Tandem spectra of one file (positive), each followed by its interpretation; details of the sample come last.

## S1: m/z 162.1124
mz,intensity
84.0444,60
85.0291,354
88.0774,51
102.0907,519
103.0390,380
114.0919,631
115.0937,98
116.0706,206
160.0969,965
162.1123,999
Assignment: The ion is C7H16NO3+. Observed at 34 s.
Peak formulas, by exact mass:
- m/z 84.0444 C4H6NO+ loss of C3H10O2
- m/z 85.0291 C4H5O2+ loss of C3H11NO
- m/z 102.0907 C5H12NO+ loss of C2H4O2
- m/z 103.0390 C4H7O3+ loss of C3H9N
- m/z 114.0919 C6H12NO+ loss of CH4O2
- m/z 116.0706 C5H10NO2+ loss of C2H6O
- m/z 162.1123 precursor

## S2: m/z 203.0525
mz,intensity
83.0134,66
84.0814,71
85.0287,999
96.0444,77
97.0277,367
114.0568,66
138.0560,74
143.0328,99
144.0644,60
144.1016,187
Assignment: Tentative composition C6H12NaO6+. Observed at 35 s.
Peak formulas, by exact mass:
- m/z 83.0134 C4H3O2+
- m/z 85.0287 C4H5O2+
- m/z 97.0277 C5H5O2+

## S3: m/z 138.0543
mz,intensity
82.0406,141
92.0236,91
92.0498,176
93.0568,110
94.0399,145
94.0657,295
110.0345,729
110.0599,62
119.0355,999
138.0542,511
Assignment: Tentative composition C7H8NO2+. This scan alone may not settle the call. Observed at 38 s.

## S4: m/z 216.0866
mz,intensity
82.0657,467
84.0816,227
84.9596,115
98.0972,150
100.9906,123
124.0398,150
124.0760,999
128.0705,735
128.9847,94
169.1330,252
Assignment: Tentative composition C9H14NO5+. The call may need more than this one scan. Observed at 48 s.
Peak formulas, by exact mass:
- m/z 82.0657 C5H8N+
- m/z 84.0816 C5H10N+
- m/z 98.0972 C6H12N+
- m/z 124.0398 C6H6NO2+ loss of C3H8O3
- m/z 124.0760 C7H10NO+ loss of C2H4O4
- m/z 128.0705 C6H10NO2+ loss of C3H4O3
Candidates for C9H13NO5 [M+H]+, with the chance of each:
- O=C(O)C(=O)CC1CCCC(C(=O)O)N1 (in silico), p=10%
- CC(=O)N1C(C(=O)O)CCCC1C(=O)O (in silico), p=4%
- 1-acetylpiperidine-2,3-dicarboxylic acid, CC(=O)N1CCCC(C(=O)O)C1C(=O)O, p=4%
- something else, p=82%

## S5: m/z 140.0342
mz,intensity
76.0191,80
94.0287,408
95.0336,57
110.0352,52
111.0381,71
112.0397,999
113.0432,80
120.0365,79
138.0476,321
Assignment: Ion C6H6NO3+, likely [M+H]+ of C6H5NO3; structure open. The call may need more than this one scan. Observed at 55 s.
Peak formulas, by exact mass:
- m/z 94.0287 C5H4NO+ loss of CH2O2
- m/z 112.0397 C5H6NO2+ loss of CO

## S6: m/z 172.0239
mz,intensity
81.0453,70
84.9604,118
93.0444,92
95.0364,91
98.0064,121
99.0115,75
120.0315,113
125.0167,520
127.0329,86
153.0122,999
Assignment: By mass alone: 93.0444 C5H5N2+. Observed at 114 s.

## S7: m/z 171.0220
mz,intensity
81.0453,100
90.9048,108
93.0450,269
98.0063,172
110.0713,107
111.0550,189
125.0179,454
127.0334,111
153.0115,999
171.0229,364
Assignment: Neutral losses: H2O to 153.0115. By mass alone: 111.0550 C5H7N2O+, 93.0450 C5H5N2+, 81.0453 C4H5N2+. Observed at 117 s.

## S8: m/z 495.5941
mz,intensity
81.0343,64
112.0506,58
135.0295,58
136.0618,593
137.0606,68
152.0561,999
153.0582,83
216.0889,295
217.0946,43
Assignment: By mass alone: 136.0618 C5H6N5+, 112.0506 C4H6N3O+. Possible markers: 136.0618 (protonated adenine). Observed at 175 s.

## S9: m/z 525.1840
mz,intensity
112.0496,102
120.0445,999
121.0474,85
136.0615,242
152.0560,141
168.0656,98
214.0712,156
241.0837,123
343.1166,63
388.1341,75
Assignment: Tentatively Nc1ccc(C(=O)NC(CCC(=O)NC(CCC(=O)NC(CCC(=O)O)C(=O)O)C(=O)O)C(=O)O)cc1 (C22H28N4O11, [M+H]+). Observed at 181 s.
Peak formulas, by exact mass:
- m/z 112.0496 C4H6N3O+
- m/z 120.0445 C7H6NO+
- m/z 152.0560 C4H10NO5+
- m/z 168.0656 C8H10NO3+
- m/z 214.0712 C9H12NO5+
- m/z 241.0837 C13H11N3O2+•
- m/z 388.1341 C15H22N3O9+
Candidates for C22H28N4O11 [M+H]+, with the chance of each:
- Nc1ccc(C(=O)NC(CCC(=O)NC(CCC(=O)NC(CCC(=O)O)C(=O)O)C(=O)O)C(=O)O)cc1, p=66%
- something else, p=34%

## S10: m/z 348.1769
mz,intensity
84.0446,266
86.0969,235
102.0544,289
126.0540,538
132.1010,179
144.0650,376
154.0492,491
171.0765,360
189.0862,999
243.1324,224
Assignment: [M+H]+ of C14H25N3O7; a weak lead is Ser-Glu-Ile, CCC(C)C(NC(=O)C(CCC(=O)O)NC(=O)C(N)CO)C(=O)O or something close to it. Observed at 184 s.
Peak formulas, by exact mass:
- m/z 84.0446 C4H6NO+
- m/z 86.0969 C5H12N+
- m/z 102.0544 C4H8NO2+
- m/z 126.0540 C6H8NO2+
- m/z 132.1010 C6H14NO2+
- m/z 144.0650 C6H10NO3+
- m/z 154.0492 C7H8NO3+
- m/z 171.0765 C7H11N2O3+
- m/z 189.0862 C7H13N2O4+
Candidates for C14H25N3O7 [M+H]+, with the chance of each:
- Ser-Glu-Leu, CC(C)CC(NC(=O)C(CCC(=O)O)NC(=O)C(N)CO)C(=O)O, p=12%
- Ser-Glu-Ile, CCC(C)C(NC(=O)C(CCC(=O)O)NC(=O)C(N)CO)C(=O)O, p=10%
- something else, p=78%

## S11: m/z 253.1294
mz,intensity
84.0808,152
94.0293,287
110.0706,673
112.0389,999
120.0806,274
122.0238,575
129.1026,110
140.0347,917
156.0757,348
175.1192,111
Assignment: Tentative composition C11H17N4O3+. Observed at 185 s.
Peak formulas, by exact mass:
- m/z 84.0808 C5H10N+
- m/z 94.0293 C5H4NO+
- m/z 110.0706 C5H8N3+
- m/z 112.0389 C5H6NO2+
- m/z 120.0806 C8H10N+
- m/z 122.0238 C6H4NO2+
- m/z 129.1026 C6H13N2O+
- m/z 140.0347 C6H6NO3+

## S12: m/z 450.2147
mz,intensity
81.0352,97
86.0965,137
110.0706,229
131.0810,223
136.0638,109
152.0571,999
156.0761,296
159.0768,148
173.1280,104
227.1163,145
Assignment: By mass alone: 159.0768 C6H11N2O3+, 131.0810 C5H11N2O2+, 86.0965 C5H12N+. Observed at 189 s.

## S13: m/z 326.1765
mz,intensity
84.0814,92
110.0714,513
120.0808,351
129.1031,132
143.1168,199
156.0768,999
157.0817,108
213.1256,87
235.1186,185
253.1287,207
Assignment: By mass alone: 120.0808 C8H10N+, 110.0714 C5H8N3+, 84.0814 C5H10N+. Possible markers: 120.0808 (phenylalanine immonium), 110.0714 (histidine immonium). Observed at 190 s.

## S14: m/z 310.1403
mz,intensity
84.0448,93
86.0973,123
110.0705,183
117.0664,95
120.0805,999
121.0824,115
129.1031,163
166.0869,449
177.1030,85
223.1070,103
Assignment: Likely Ser-Gly-Phe, NC(CO)C(=O)NCC(=O)NC(Cc1ccccc1)C(=O)O or a close isomer (C14H19N3O5, [M+H]+). Observed at 194 s.
Peak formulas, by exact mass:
- m/z 84.0448 C4H6NO+
- m/z 86.0973 C5H12N+
- m/z 110.0705 C5H8N3+
- m/z 117.0664 C4H9N2O2+
- m/z 120.0805 C8H10N+
- m/z 129.1031 C6H13N2O+
- m/z 166.0869 C9H12NO2+
- m/z 177.1030 C10H13N2O+
- m/z 223.1070 C11H15N2O3+ loss of C3H5NO2
Candidates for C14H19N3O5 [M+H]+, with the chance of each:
- Ser-Gly-Phe, NC(CO)C(=O)NCC(=O)NC(Cc1ccccc1)C(=O)O, p=71%
- something else, p=29%

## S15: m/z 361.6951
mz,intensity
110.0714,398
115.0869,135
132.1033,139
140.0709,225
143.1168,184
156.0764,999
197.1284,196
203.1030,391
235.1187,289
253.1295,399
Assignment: By mass alone: 156.0764 C6H10N3O2+, 140.0709 C7H10NO2+, 115.0869 C5H11N2O+, 110.0714 C5H8N3+. Possible markers: 110.0714 (histidine immonium). Observed at 195 s.

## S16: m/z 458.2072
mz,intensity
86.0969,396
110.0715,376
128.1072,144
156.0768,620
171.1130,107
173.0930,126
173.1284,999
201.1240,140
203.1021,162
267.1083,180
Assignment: By mass alone: 173.1284 C8H17N2O2+, 171.1130 C8H15N2O2+, 156.0768 C6H10N3O2+, 128.1072 C7H14NO+, 110.0715 C5H8N3+, 86.0969 C5H12N+. Possible markers: 110.0715 (histidine immonium), 86.0969 (leucine or isoleucine immonium). Observed at 198 s.

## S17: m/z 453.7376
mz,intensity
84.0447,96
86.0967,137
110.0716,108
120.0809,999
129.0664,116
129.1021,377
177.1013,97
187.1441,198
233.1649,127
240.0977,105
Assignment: By mass alone: 129.1021 C6H13N2O+, 129.0664 C5H9N2O2+, 120.0809 C8H10N+, 110.0716 C5H8N3+, 86.0967 C5H12N+, 84.0447 C4H6NO+. Possible markers: 120.0809 (phenylalanine immonium). Observed at 202 s.

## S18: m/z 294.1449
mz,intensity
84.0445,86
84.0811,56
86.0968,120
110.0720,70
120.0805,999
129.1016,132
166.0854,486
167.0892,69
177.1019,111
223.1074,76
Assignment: Likely Ala-Gly-Phe, CC(N)C(=O)NCC(=O)NC(Cc1ccccc1)C(=O)O or a close isomer (C14H19N3O4, [M+H]+). Likely class: Polypeptides. Observed at 203 s.
Peak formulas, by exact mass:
- m/z 84.0445 C4H6NO+
- m/z 84.0811 C5H10N+
- m/z 86.0968 C5H12N+
- m/z 110.0720 C5H8N3+
- m/z 120.0805 C8H10N+
- m/z 129.1016 C6H13N2O+
- m/z 166.0854 C9H12NO2+
- m/z 177.1019 C10H13N2O+
- m/z 223.1074 C11H15N2O3+ loss of C3H5NO
Candidates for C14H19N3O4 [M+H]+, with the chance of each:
- Ala-Gly-Phe, CC(N)C(=O)NCC(=O)NC(Cc1ccccc1)C(=O)O, p=73%
- something else, p=27%

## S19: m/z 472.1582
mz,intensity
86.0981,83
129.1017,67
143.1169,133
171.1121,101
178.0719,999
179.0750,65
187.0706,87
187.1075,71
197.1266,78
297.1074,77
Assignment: Ion C20H22N7O7+, likely [M+H]+ of C20H21N7O7; structure open. Observed at 204 s.
Peak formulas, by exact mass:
- m/z 129.1017 C6H13N2O+
- m/z 171.1121 C8H15N2O2+
- m/z 187.0706 C7H11N2O4+
- m/z 187.1075 C8H15N2O3+
- m/z 297.1074 C13H17N2O6+
Candidates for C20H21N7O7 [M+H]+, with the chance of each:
- 10-Formyldihydrofolate, Nc1nc2c(c(=O)[nH]1)N=C(CN(C=O)c1ccc(C(=O)NC(CCC(=O)O)C(=O)O)cc1)CN2, p=47%
- Nc1nc2c(c(=O)[nH]1)N=C(CNc1ccc(C(=O)N(C=O)C(CCC(=O)O)C(=O)O)cc1)CN2, p=5%
- Nc1nc2c(c(=O)[nH]1)NC(CN(C=O)c1ccc(C(=O)NC(CCC(=O)O)C(=O)O)cc1)C=N2, p=4%
- Nc1nc2c(c(=O)[nH]1)N1C(=O)N(c3ccc(C(=O)NC(CCC(=O)O)C(=O)O)cc3)CC1CN2, p=3%
- something else, p=41%

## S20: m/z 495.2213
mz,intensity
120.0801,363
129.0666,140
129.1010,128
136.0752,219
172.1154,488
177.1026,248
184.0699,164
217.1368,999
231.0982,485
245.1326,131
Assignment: Tentative composition C24H32N4NaO6+. The call may need more than this one scan. Observed at 205 s.
Peak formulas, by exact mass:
- m/z 120.0801 C8H10N+
- m/z 136.0752 C8H10NO+
- m/z 177.1026 C10H13N2O+
- m/z 184.0699 C5H11N3NaO3+
- m/z 231.0982 C9H15N2O5+
- m/z 245.1326 C19H17+

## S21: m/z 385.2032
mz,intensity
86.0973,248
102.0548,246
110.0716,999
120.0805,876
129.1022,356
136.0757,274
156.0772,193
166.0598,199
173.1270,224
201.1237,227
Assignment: By mass alone: 136.0757 C8H10NO+, 129.1022 C6H13N2O+, 120.0805 C8H10N+, 110.0716 C5H8N3+, 102.0548 C4H8NO2+. Possible markers: 136.0757 (tyrosine immonium), 120.0805 (phenylalanine immonium), 110.0716 (histidine immonium). Observed at 210 s.

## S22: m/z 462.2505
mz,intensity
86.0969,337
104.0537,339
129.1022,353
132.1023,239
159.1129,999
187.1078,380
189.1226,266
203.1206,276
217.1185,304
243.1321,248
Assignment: By mass alone: 159.1129 C7H15N2O2+, 132.1023 C6H14NO2+, 129.1022 C6H13N2O+, 86.0969 C5H12N+. Possible markers: 86.0969 (leucine or isoleucine immonium). Observed at 216 s.

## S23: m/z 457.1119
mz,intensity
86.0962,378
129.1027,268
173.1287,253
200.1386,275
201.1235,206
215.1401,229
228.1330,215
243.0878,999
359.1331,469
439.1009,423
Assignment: [M+H]+ of C17H21N4O9P, probably flavin mononucleotide, Cc1cc2nc3c(O)nc(=O)nc-3n(CC(O)C(O)C(O)COP(=O)(O)O)c2cc1C. Observed at 220 s.
Peak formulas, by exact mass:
- m/z 86.0962 C5H12N+
- m/z 129.1027 C6H13N2O+
- m/z 173.1287 C8H17N2O2+
- m/z 200.1386 C9H18N3O2+
- m/z 201.1235 C9H17N2O3+
- m/z 243.0878 C12H11N4O2+ from *n1c2nc(=O)nc(O)c-2nc2cc(C)c(C)cc21
- m/z 439.1009 C17H20N4O8P+ loss of H2O
Candidates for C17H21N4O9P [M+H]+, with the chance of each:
- flavin mononucleotide, Cc1cc2nc3c(O)nc(=O)nc-3n(CC(O)C(O)C(O)COP(=O)(O)O)c2cc1C, p=77%
- Cc1cc2nc3c(=O)[nH]c(=O)nc-3n(CC(O)C(OP(=O)(O)O)C(O)CO)c2cc1C, p=6%
- Cc1cc2nc3c(=O)[nH]c(=O)nc-3n(CC(O)C(O)C(CO)OP(=O)(O)O)c2cc1C, p=6%
- Cc1ccc2c(nc3c(=O)[nH]c(=O)nc-3n2CC(O)C(O)C(O)COP(=O)(O)O)c1C, p=5%
- something else, p=6%

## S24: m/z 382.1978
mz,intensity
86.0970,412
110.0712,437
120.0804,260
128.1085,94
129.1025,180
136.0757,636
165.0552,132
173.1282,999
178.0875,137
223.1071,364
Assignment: [M+H]+ of C18H27N3O6; a weak lead is Leu-Tyr-Ser, CC(C)CC(N)C(=O)NC(Cc1ccc(O)cc1)C(=O)NC(CO)C(=O)O or something close to it. Observed at 220 s.
Peak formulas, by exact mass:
- m/z 86.0970 C5H12N+
- m/z 110.0712 C5H8N3+
- m/z 120.0804 C8H10N+
- m/z 129.1025 C6H13N2O+
- m/z 136.0757 C8H10NO+
- m/z 165.0552 C9H9O3+
- m/z 173.1282 C8H17N2O2+
- m/z 223.1071 C11H15N2O3+

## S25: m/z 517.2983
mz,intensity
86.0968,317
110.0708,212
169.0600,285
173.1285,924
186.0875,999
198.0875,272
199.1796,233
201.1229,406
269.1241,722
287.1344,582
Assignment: Ion C22H41N6O8+, likely [M+H]+ of C22H40N6O8; structure open. Observed at 223 s.
Peak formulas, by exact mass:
- m/z 86.0968 C5H12N+
- m/z 110.0708 C5H8N3+
- m/z 169.0600 C7H9N2O3+
- m/z 173.1285 C8H17N2O2+
- m/z 186.0875 C7H12N3O3+
- m/z 198.0875 C8H12N3O3+
- m/z 201.1229 C9H17N2O3+
- m/z 287.1344 C11H19N4O5+

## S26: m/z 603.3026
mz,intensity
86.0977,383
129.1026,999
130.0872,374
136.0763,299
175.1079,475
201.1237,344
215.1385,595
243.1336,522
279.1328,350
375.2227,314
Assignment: By mass alone: 136.0763 C8H10NO+, 129.1026 C6H13N2O+. Possible markers: 136.0763 (tyrosine immonium). Observed at 223 s.

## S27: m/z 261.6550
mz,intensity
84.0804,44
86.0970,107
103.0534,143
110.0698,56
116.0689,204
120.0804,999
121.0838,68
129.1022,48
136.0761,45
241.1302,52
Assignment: Not annotated. Observed at 223 s.

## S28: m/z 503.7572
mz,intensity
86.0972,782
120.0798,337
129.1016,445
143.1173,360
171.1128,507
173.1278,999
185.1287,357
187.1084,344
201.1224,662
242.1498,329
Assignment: By mass alone: 171.1128 C8H15N2O2+. Observed at 224 s.

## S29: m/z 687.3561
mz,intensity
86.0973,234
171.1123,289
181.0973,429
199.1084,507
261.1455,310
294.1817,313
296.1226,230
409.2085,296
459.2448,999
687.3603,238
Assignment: Tentative composition C30H51N6O12+. Observed at 225 s.
Peak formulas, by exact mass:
- m/z 86.0973 C5H12N+
- m/z 171.1123 C8H15N2O2+
- m/z 181.0973 C9H13N2O2+
- m/z 199.1084 C9H15N2O3+
- m/z 294.1817 C15H24N3O3+
- m/z 687.3603 precursor

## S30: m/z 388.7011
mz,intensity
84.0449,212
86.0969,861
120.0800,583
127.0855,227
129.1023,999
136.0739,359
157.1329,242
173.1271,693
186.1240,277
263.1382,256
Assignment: By mass alone: 129.1023 C6H13N2O+, 86.0969 C5H12N+, 84.0449 C4H6NO+. Possible markers: 86.0969 (leucine or isoleucine immonium), 84.0449 (glutamate or glutamine fragment). Observed at 227 s.

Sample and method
Organism or sample type: Kyphosus vaigiensis
Mass spectrometer: maXis
Preparation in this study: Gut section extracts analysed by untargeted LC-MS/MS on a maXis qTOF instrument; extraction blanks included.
Sample metadata: treatment: wild diet; material: gut (foregut or midgut); setting: wild-caught
Project: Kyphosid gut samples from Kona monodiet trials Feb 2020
